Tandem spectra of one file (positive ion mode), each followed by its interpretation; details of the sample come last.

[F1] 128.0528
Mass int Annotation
53.0393 156 C4H5+ (loss of C2H5NS)
55.0548 333 C4H7+ (loss of C2H3NS)
56.9655 186
58.9957 169 C2H3S+ (loss of C4H7N)
61.0113 913 C2H5S+ (loss of C4H5N)
70.0656 126 C4H8N+ (loss of C2H2S)
80.0501 194 C5H6N+ (loss of CH4S)
82.0293 108
82.0657 530 C5H8N+ (loss of CH2S)
84.0813 155 C5H10N+ (loss of CS)
85.0113 103 C4H5S+ (loss of C2H5N)
86.0064 216 C3H4NS+ (loss of C3H6)
86.9932 315
87.0268 999 C4H7S+ (loss of C2H3N)
100.0247 331
100.0762 146
101.0424 191 C5H9S+ (loss of HCN)
105.0036 360
110.0605 161
111.0919 108
118.0352 157
128.0529 695 precursor
-> Best ion formula, uncertain: C6H10NS+. Confidence 0.56. RT = 4.6 min

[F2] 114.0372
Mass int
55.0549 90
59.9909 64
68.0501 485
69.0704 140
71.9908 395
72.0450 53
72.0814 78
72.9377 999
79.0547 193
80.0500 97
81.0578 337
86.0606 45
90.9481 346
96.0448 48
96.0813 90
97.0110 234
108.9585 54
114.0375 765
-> Ion C5H8NS+, likely [M+H]+ of C5H7NS; structure open. RT = 4.6 min

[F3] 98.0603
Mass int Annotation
53.0392 104 C4H5+ (loss of CH3NO)
54.0344 33 C3H4N+ (loss of C2H4O)
55.0185 55 C3H3O+ (loss of C2H5N)
55.0549 171 C4H7+ (loss of HNCO)
56.0501 138 C3H6N+ (loss of C2H2O)
56.9654 438
57.0454 86
60.8875 19
70.0657 320 C4H8N+ (loss of CO)
72.9377 55
77.9993 48
80.0501 26 C5H6N+ (loss of H2O)
81.0340 138 C5H5O+ (loss of NH3)
81.0452 88
87.0046 187
98.0604 999 precursor
-> Best ion formula, uncertain: C5H8NO+. A better scan would help confirm this. Confidence 0.87. RT = 4.6 min.
Structure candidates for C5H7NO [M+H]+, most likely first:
- 0.10 3,5-dimethyl-1,2-oxazole, Cc1cc(C)on1
- 0.04 2,5-Dimethyloxazole, Cc1cnc(C)o1
- 0.03 2,4-Dimethyloxazole, Cc1coc(C)n1
- 0.83 none of these

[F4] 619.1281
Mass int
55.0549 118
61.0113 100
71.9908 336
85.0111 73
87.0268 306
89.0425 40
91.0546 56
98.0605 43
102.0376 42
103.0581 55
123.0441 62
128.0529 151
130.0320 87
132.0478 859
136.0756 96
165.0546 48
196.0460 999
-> Fragments with one fitting formula: 91.0546 C7H7+, 55.0549 C4H7+. RT = 4.6 min

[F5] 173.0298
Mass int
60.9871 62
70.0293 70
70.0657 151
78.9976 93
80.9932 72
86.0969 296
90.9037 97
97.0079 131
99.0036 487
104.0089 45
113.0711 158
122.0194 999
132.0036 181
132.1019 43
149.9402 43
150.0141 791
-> No annotation. RT = 4.6 min

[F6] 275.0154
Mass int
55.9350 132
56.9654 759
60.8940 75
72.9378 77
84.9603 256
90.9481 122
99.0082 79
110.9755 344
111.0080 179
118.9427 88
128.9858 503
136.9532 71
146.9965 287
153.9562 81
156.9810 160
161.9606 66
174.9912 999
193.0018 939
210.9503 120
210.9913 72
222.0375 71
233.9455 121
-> Probably not a sample metabolite as such: calcium adduct ion, CaC4H13NO10+. Confidence 0.53. RT = 4.7 min

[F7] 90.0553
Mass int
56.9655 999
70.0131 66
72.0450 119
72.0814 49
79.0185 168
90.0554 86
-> Ion C3H8NO2+, likely [M+H]+ of C3H7NO2; structure open. Some main peaks are unassigned, so the spectrum may be mixed. RT = 4.7 min

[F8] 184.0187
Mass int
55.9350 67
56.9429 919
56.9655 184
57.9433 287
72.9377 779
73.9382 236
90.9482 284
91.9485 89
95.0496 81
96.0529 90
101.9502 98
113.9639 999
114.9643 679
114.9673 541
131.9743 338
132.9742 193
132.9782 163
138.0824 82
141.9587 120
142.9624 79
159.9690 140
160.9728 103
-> Best ion formula, uncertain: C6H11KNOS+. This ion alone may not settle the call. Some main peaks are unassigned, so the spectrum may be mixed. RT = 4.7 min

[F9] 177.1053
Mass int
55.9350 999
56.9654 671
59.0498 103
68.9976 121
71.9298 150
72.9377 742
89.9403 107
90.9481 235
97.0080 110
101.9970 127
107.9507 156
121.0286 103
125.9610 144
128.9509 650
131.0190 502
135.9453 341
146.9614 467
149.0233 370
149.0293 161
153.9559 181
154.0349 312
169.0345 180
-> Best ion formula, uncertain: C7H17N2OS+. This ion alone may not settle the call. Some main peaks are unassigned, so the spectrum may be mixed. RT = 4.7 min

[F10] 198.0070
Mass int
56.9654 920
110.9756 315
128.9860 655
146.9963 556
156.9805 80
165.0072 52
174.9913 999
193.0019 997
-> Probably not a sample metabolite as such: calcium adduct ion, CaC6H8NO4+. Confidence 0.94. RT = 4.7 min

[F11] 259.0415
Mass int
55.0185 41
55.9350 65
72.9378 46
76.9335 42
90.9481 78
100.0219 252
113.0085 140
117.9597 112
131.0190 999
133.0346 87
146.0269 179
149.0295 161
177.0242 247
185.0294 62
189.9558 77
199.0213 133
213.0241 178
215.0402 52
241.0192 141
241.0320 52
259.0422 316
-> Ion C8H12NaO8+, likely [M+Na]+ of C8H12O8; structure open. RT = 4.7 min

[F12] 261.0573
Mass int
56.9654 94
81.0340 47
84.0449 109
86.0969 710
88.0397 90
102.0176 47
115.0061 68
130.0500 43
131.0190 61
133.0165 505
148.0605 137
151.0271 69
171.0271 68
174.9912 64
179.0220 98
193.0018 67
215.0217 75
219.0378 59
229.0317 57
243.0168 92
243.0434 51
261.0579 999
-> Probably not a sample metabolite as such: calcium adduct ion, CaC8H17N2O3S+. Confidence 0.52. RT = 4.7 min

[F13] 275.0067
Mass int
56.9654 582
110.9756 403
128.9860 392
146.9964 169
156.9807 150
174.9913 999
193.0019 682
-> Probably not a sample metabolite as such: calcium adduct ion, CaC8H11O8+. Confidence 0.86. RT = 4.7 min

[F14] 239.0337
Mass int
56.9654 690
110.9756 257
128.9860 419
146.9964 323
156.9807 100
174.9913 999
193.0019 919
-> Probably not a sample metabolite as such: calcium adduct ion, CaC8H11N2O4+. Confidence 0.84. RT = 4.7 min

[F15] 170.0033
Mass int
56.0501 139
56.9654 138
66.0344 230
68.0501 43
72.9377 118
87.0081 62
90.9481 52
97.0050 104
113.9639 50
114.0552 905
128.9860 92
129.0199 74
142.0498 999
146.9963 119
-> Fragments with one fitting formula: 66.0344 C4H4N+. RT = 4.7 min

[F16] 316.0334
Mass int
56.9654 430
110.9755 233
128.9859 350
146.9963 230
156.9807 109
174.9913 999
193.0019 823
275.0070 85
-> Probably not a sample metabolite as such: calcium adduct ion, CaC10H14NO8+. Confidence 0.78. RT = 4.7 min

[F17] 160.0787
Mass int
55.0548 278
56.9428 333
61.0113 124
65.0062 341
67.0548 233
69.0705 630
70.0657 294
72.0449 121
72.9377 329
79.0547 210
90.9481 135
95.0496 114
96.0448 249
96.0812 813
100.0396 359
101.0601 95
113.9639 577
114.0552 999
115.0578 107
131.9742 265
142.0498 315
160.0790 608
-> Composition C7H14NOS+; not identified further. RT = 4.7 min

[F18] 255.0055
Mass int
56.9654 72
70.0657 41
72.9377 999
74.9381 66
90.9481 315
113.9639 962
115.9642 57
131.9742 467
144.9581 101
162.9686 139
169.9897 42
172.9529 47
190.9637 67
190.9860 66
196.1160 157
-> Likely inorganic or metal-containing ion. Confidence 0.80. RT = 4.7 min

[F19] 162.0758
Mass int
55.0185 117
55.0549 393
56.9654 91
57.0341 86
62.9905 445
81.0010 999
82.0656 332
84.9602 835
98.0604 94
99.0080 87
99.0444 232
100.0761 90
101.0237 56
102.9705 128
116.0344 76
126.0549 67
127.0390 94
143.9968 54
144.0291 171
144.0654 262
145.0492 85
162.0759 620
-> Ion C6H12NO4+, likely [M+H]+ of C6H11NO4; structure open. Some main peaks are unassigned, so the spectrum may be mixed. RT = 4.7 min

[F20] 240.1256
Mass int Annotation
56.9654 197
57.0705 94 C4H9+
67.0548 190 C5H7+
68.0501 116 C4H6N+
70.0657 90 C4H8N+
79.0548 90 C6H7+
81.0578 108
85.0653 664 C5H9O+
94.0655 41 C6H8N+
96.0812 918 C6H10N+
113.0712 345
128.9860 66
139.0865 999
146.9964 57
149.0630 534 C6H13O2S+ (loss of C3H9NO2)
174.9913 125
175.9947 124
193.0018 149
194.0052 93
195.0685 348 C7H15O4S+ (loss of C2H7N)
199.1188 126
-> Best ion formula, uncertain: C9H22NO4S+. The call may need more than this one scan. Confidence 0.51. RT = 4.8 min

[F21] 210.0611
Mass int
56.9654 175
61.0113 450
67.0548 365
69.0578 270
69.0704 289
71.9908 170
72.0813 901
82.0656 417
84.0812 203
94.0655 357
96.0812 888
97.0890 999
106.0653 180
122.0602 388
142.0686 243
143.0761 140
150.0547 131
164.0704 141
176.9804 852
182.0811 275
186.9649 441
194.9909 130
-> Best ion formula, uncertain: C6H12NO7+. A better scan would help confirm this. RT = 4.8 min

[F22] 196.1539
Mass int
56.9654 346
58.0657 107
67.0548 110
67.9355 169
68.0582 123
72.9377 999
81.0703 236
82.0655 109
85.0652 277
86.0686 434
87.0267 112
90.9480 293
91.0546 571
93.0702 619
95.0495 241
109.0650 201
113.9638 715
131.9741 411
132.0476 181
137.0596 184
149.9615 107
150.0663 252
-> No annotation. RT = 4.8 min

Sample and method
Species: Arabidopsis thaliana
MS platform: Q Exactive
Material: leaves
Setting: ambient light
Extract: methanol-water (1:1)
Treatment: wounding
Genotype: sulfotransferase 2a mutant
Method: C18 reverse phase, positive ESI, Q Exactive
Time: 6 h after wounding
Dataset: Athaliana WT mutant 0-6h positive mode
MassIVE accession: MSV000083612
